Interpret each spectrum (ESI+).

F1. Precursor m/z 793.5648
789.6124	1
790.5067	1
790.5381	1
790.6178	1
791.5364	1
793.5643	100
Best ion formula, uncertain: C40H82NaO13+. Another ion of the same compound would help confirm this. Retention 456 s.

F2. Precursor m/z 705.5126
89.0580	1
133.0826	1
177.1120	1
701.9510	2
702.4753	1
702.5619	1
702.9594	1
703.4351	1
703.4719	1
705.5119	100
Best ion formula, uncertain: C36H74NaO11+. Another ion of the same compound would help confirm this. Retention 459 s.

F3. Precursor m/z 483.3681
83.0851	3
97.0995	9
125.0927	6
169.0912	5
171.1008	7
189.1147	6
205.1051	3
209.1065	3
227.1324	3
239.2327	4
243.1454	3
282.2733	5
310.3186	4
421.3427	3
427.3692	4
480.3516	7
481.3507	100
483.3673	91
Best ion formula, uncertain: C28H51O6+. Retention 457 s.

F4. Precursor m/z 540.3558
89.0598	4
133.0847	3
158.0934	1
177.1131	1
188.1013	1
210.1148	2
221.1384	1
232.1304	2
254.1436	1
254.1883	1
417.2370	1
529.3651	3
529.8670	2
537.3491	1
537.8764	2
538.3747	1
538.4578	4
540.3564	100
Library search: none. No formula scored well. Small ions: 89.0598 C4H9O2+. Retention 451 s.

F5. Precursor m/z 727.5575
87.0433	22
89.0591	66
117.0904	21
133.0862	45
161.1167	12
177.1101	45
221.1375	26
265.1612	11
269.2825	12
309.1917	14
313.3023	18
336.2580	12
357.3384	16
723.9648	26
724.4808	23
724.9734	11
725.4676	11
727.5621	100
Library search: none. No formula scored well. Small ions: 161.1167 C8H17O3+, 117.0904 C6H13O2+, 89.0591 C4H9O2+, 87.0433 C4H7O2+. Retention 459 s.

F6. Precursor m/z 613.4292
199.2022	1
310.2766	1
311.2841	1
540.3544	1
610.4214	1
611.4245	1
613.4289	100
Best ion formula, uncertain: C32H62NaO9+. This scan alone may not settle the call. Retention 451 s.

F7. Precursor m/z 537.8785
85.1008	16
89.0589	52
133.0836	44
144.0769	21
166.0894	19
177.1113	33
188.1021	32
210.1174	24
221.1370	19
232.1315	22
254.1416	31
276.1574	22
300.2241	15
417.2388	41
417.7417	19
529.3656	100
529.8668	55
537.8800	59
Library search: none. No formula scored well. Small ions: 89.0589 C4H9O2+, 85.1008 C6H13+. Retention 450 s.

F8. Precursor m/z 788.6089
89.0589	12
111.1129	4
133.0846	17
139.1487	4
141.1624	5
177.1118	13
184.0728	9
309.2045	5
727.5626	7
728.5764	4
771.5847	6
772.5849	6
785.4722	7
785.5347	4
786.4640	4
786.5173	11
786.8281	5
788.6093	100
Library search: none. No formula scored well. Small ions: 141.1624 C10H21+, 89.0589 C4H9O2+. Retention 458 s.

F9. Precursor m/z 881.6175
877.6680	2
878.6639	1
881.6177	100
Best ion formula, uncertain: C44H90NaO15+. Another ion of the same compound would help confirm this. Retention 455 s.

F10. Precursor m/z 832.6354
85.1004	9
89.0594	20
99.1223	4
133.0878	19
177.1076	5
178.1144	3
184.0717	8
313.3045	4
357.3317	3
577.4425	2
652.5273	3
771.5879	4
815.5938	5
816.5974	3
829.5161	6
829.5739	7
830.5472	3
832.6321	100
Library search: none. No formula scored well. Small ions: 89.0594 C4H9O2+, 85.1004 C6H13+. Retention 456 s.

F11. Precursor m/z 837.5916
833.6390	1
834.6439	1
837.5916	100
Best ion formula, uncertain: C42H86NaO14+. Another ion of the same compound would help confirm this. Retention 456 s.

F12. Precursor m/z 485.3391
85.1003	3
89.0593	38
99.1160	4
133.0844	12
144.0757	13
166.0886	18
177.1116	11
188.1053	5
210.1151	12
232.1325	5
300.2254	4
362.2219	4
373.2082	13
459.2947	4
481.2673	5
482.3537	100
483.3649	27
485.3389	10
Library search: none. No formula scored well. Small ions: 144.0757 C5H10N3O2+, 89.0593 C4H9O2+. Retention 453 s.

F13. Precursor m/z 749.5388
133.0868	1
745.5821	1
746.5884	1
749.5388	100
Best ion formula, uncertain: C38H78NaO12+. Another ion of the same compound would help confirm this. Retention 459 s.

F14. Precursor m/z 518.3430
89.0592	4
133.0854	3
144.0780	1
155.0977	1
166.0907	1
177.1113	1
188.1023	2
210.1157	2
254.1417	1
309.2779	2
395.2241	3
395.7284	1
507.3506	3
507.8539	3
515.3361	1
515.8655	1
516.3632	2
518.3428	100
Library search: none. No formula scored well. Small ions: 133.0854 C6H13O3+, 89.0592 C4H9O2+. Retention 452 s.

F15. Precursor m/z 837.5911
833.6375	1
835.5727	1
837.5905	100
Best ion formula, uncertain: C42H86NaO14+. Another ion of the same compound would help confirm this. Retention 455 s.

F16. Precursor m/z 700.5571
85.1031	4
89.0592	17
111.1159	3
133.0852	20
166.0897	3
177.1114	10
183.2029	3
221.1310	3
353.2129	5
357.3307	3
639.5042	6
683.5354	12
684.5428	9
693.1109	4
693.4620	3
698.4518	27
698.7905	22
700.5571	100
Best ion formula, uncertain: C36H78NO11+. Retention 461 s.

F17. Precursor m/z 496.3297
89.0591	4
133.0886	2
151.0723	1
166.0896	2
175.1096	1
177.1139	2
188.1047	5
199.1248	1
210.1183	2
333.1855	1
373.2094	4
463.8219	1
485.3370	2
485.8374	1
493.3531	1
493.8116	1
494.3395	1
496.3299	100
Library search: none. No formula scored well. Small ions: 89.0591 C4H9O2+. Retention 454 s.

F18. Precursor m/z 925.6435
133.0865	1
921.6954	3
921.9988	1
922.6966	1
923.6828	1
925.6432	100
Best ion formula, uncertain: C46H94NaO16+. Another ion of the same compound would help confirm this. Retention 455 s.

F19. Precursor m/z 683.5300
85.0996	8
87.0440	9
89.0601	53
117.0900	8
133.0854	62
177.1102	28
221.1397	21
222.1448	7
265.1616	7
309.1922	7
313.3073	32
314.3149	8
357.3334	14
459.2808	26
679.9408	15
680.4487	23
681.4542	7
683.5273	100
Best ion formula, uncertain: C36H75O11+. This scan alone may not settle the call. Retention 460 s.
Structure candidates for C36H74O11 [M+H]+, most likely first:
  CCCCCCCCCCCCCCCCOCCOCCOCCOCCOCCOCCOCCOCCOCCOCCO (0.24)
  not listed (0.76)
Annotated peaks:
  87.0440 C4H7O2+
  89.0601 C4H9O2+
  117.0900 C6H13O2+
  133.0854 C6H13O3+
  313.3073 C20H41O2+
  357.3334 C22H45O3+
  683.5273 C36H75O11+ (precursor)

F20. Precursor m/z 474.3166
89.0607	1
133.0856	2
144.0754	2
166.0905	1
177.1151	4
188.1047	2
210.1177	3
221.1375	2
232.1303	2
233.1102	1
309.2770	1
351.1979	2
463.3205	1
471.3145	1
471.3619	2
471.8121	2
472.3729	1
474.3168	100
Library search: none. No formula scored well. Small ions: 144.0754 C5H10N3O2+, 133.0856 C6H13O3+. Retention 455 s.

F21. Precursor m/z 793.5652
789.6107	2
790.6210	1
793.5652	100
Best ion formula, uncertain: C40H82NaO13+. Another ion of the same compound would help confirm this. Retention 457 s.

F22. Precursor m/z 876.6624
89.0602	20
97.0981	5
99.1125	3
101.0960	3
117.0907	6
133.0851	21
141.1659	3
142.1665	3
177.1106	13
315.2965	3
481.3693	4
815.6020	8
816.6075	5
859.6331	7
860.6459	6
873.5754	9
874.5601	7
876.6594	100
C44H94NO15+; most likely C44H90O15 as [M+NH4]+. No structure assigned. Class: Organooxygen compounds. Retention 456 s.
Structure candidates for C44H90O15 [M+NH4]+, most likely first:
  CCCCCCCCCCCCCCCCOCCOCCOCCOCCOCCOCCOCCOCCOCCOCCOCCOCCOCCOCCO (0.38)
  CCCCCCCCOCCOCCOCCOCCOCCOCCOCCOCCOCCOCCOCCOCCOCCOCCOCCCCCCCC (0.10)
  not listed (0.52)
Annotated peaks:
  89.0602 C4H9O2+
  101.0960 C6H13O+
  117.0907 C6H13O2+
  133.0851 C6H13O3+
  177.1106 C8H17O4+
  481.3693 C25H53O8+
  815.6020 C42H87O14+ loss of C2H7NO
  859.6331 C44H91O15+ loss of NH3
  876.6594 C44H94NO15+ (precursor)

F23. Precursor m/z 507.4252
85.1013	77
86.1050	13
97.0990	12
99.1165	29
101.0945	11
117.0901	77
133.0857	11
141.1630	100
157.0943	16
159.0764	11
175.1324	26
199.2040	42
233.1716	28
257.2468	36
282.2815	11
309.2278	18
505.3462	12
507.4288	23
C28H59O7+; most likely C28H58O7 as [M+H]+. No structure assigned. Class: Organooxygen compounds. Retention 458 s.
Structure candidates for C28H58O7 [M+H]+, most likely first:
  CCCCCCCCCCOCC(C)OCC(C)OCC(C)OCC(C)OCC(C)OCC(C)O (in silico) (0.13)
  not listed (0.87)
Annotated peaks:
  85.1013 C6H13+
  99.1165 C7H15+
  117.0901 C6H13O2+
  141.1630 C10H21+
  175.1324 C9H19O3+
  199.2040 C13H27O+
  257.2468 C16H33O2+
  507.4288 C28H59O7+ (precursor)

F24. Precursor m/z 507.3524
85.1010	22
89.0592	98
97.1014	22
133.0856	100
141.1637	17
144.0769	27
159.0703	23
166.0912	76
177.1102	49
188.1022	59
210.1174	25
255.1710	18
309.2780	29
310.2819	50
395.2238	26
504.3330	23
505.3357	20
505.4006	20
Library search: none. No formula scored well. Small ions: 141.1637 C10H21+, 133.0856 C6H13O3+, 97.1014 C7H13+, 89.0592 C4H9O2+, 85.1010 C6H13+. Retention 452 s.

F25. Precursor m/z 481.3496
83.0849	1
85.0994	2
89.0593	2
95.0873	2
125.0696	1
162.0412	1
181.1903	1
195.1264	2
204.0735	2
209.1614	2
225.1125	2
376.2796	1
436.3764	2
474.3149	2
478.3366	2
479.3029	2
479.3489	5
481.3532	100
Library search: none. No formula scored well. Small ions: 89.0593 C4H9O2+, 83.0849 C6H11+. Retention 455 s.
